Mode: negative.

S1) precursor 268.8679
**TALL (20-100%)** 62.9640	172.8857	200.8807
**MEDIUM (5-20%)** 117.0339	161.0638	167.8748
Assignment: Likely inorganic or metal-containing ion.

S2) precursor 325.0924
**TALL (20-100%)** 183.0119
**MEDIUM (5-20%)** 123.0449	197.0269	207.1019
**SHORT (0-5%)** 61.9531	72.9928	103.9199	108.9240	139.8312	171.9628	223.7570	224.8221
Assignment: Tentative composition C15H17O8-. This ion alone may not settle the call. Much of the strong signal is not assigned to this ion.

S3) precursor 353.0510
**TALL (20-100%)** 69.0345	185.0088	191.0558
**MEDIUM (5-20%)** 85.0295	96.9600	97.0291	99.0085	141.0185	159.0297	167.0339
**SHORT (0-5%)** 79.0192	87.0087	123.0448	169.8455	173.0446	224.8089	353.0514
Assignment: Tentative composition C15H13O10-.
